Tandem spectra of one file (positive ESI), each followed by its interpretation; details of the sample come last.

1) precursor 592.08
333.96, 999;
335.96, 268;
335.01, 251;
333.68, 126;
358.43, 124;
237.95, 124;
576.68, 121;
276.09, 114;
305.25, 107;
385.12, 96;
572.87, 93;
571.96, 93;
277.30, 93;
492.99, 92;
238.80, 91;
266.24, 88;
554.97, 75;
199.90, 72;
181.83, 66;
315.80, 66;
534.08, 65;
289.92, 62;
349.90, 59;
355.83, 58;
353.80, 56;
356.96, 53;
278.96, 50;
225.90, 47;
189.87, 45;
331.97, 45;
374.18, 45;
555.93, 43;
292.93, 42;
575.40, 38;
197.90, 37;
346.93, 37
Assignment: Reads as inorganic or metal-containing ion. Confidence 0.65. It comes off at 1.3 min.

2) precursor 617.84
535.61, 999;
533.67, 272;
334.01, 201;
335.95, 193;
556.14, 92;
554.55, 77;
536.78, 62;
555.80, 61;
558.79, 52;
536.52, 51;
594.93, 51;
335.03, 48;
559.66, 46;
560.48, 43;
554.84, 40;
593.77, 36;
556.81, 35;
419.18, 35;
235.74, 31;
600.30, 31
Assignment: Reads as inorganic or metal-containing ion. Confidence 0.65. It comes off at 18.1 min.

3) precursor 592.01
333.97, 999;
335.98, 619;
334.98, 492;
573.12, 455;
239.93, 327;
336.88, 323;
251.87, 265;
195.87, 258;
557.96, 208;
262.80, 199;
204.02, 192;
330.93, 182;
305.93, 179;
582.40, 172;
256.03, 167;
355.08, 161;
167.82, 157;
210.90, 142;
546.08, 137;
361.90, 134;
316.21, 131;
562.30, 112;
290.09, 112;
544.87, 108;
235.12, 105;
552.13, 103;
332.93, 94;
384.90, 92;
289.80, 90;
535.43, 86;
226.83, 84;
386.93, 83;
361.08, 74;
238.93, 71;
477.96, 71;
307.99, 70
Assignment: Reads as inorganic or metal-containing ion. Confidence 0.65. It comes off at 18.9 min.

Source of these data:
Source: Fungi
MS platform: amaZon X
Preparation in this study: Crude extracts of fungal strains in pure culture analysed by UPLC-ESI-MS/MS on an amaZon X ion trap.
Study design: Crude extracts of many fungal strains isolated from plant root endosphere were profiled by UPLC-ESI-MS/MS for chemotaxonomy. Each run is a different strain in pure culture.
Material: crude extract of pure fungal culture
Method: UPLC-ESI-MS/MS, amaZon X
Setting: root endosphere isolate
Project: Metabolomics-based chemotaxonomy of root endophytic fungi - UPLC-ESI-MS/MS dataset
